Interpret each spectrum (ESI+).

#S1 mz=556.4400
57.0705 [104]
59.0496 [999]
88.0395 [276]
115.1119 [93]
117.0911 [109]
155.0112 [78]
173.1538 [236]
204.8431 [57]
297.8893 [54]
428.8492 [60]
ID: Best ion formula, uncertain: C28H62NO9+. Estimated probability 0.87. Elutes at 6.7 min.
Fragment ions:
- 57.0705 C4H9+
- 59.0496 C3H7O+
- 115.1119 C7H15O+
- 117.0911 C6H13O2+
- 173.1538 C10H21O2+

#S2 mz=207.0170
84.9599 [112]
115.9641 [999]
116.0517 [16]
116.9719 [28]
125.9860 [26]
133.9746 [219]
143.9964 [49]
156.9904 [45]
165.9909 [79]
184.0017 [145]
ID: Likely inorganic or metal-containing ion. Estimated probability 0.80. Elutes at 5.2 min.

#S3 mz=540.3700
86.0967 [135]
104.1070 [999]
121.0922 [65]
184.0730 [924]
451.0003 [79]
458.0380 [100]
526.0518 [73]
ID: By mass alone: 104.1070 C5H14NO+, 86.0967 C5H12N+. Commonly read as 104.1070 (choline), though other structures fit. Elutes at 6.3 min.

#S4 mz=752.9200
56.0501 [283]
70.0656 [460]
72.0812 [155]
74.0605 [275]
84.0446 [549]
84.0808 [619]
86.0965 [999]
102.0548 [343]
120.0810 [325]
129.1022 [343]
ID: By mass alone: 129.1022 C6H13N2O+, 120.0810 C8H10N+, 102.0548 C4H8NO2+, 86.0965 C5H12N+, 84.0808 C5H10N+, 84.0446 C4H6NO+, 74.0605 C3H8NO+, 72.0812 C4H10N+, 70.0656 C4H8N+, 56.0501 C3H6N+. Commonly read as 120.0810 (phenylalanine immonium), 86.0965 (leucine or isoleucine immonium), 84.0808 (lysine or pipecolate immonium), though other structures fit. Elutes at 4.7 min.

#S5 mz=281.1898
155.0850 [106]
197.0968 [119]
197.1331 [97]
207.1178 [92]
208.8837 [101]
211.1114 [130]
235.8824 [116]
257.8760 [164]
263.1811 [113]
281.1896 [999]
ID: Best ion formula, uncertain: C20H25O+. Elutes at 5.1 min.

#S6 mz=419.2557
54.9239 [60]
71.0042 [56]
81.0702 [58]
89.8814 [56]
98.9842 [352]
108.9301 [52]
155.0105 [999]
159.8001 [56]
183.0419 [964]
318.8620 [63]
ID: Tentative formulas, best first: C21H40O6P+ (score 0.71, explains 72%). If right, neutral C21H39O6P, [M+H]+. Under C21H40O6P+: main product ions: 183.0419 C5H12O5P+, 155.0105 C3H8O5P+, 98.9842 H4O4P+, 81.0702 C6H9+. Elutes at 7.1 min.

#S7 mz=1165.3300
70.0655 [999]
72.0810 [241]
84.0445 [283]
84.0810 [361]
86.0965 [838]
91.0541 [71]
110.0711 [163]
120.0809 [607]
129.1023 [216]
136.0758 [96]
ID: By mass alone: 136.0758 C8H10NO+, 129.1023 C6H13N2O+, 120.0809 C8H10N+, 110.0711 C5H8N3+, 91.0541 C7H7+, 86.0965 C5H12N+, 84.0810 C5H10N+, 84.0445 C4H6NO+, 72.0810 C4H10N+, 70.0655 C4H8N+. Commonly read as 120.0809 (phenylalanine immonium), 110.0711 (histidine immonium), 86.0965 (leucine or isoleucine immonium), though other structures fit. Elutes at 4.7 min.

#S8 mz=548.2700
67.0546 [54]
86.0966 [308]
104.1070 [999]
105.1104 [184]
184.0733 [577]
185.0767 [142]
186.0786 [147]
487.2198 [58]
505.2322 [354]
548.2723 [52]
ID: By mass alone: 104.1070 C5H14NO+, 86.0966 C5H12N+, 67.0546 C5H7+. Commonly read as 104.1070 (choline), though other structures fit. Elutes at 6.0 min.

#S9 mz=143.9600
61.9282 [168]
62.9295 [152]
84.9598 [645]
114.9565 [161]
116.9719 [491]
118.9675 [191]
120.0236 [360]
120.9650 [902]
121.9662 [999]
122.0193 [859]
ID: Likely inorganic or metal-containing ion. Estimated probability 0.80. Elutes at 4.8 min.

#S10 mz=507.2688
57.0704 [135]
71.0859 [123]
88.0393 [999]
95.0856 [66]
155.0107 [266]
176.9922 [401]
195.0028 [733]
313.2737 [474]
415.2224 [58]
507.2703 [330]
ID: Best ion formula, uncertain: C22H45NaO9P+. Estimated probability 0.62. Elutes at 7.0 min.
Fragment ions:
- 57.0704 C4H9+
- 71.0859 C5H11+
- 95.0856 C7H11+
- 176.9922 C3H7NaO5P+
- 195.0028 C3H9NaO6P+
- 313.2737 C19H37O3+ (loss of C3H8NaO6P)
- 415.2224 C19H37NaO6P+ (loss of C3H8O3)
- 507.2703 C22H45NaO9P+ precursor

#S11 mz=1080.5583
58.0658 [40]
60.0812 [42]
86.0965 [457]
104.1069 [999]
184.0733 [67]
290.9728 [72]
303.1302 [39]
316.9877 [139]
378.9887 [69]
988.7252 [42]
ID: Best ion formula, uncertain: C51H86NO23+. Estimated probability 0.77. Elutes at 6.2 min.
Fragment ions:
- 58.0658 C3H8N+
- 60.0812 C3H10N+
- 86.0965 C5H12N+
- 104.1069 C5H14NO+
- 316.9877 C6H7NO14+•

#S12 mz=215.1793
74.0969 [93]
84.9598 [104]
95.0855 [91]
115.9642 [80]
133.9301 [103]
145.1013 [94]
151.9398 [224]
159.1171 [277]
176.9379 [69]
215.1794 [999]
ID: Composition C16H23+; not identified further. A better scan would help confirm this. Elutes at 6.2 min.

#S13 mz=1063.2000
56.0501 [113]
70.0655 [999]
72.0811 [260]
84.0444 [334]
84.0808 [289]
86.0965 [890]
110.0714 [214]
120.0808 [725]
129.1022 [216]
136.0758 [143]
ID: By mass alone: 136.0758 C8H10NO+, 129.1022 C6H13N2O+, 120.0808 C8H10N+, 110.0714 C5H8N3+, 86.0965 C5H12N+, 84.0808 C5H10N+, 84.0444 C4H6NO+, 72.0811 C4H10N+, 70.0655 C4H8N+, 56.0501 C3H6N+. Commonly read as 120.0808 (phenylalanine immonium), 110.0714 (histidine immonium), 86.0965 (leucine or isoleucine immonium), though other structures fit. Elutes at 4.6 min.

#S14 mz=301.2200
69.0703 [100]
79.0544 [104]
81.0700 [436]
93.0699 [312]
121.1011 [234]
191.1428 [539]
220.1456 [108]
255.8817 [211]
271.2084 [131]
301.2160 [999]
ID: By mass alone: 93.0699 C7H9+, 81.0700 C6H9+, 79.0544 C6H7+, 69.0703 C5H9+. Tentative formulas, best first: C17H33O2S+ (score 0.36, explains 72%). Elutes at 6.7 min.

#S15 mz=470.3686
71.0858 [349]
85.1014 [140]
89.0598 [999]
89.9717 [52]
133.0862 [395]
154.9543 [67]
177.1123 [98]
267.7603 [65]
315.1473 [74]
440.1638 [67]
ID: [M+NH4]+ of C23H48O8; a weak lead is CCCCCCCCCOCCOCCOCCOCCOCCOCCOCCO or something close to it. Estimated probability 0.52. Elutes at 5.9 min.
Fragment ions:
- 71.0858 C5H11+
- 85.1014 C6H13+
- 89.0598 C4H9O2+
- 133.0862 C6H13O3+
- 177.1123 C8H17O4+
Ranked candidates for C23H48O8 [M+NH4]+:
- CCCCCCCCCOCCOCCOCCOCCOCCOCCOCCO (0.41)
- CCC(C)CCCCCOCCOCCOCCOCCOCCOCCOCCO (in silico) (0.03)
- CC(C)CCCCCCOCCOCCOCCOCCOCCOCCOCCO (in silico) (0.03)
- something else (0.53)

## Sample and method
Organism or sample type: Mus musculus
Acquired on: Q Exactive
Preparation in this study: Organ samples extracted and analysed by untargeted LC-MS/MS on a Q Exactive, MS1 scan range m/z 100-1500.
Material: lung
Sex: female
Dataset: ABX 3D Mouse Plates 22-28
Tags: 3DMouse
Repository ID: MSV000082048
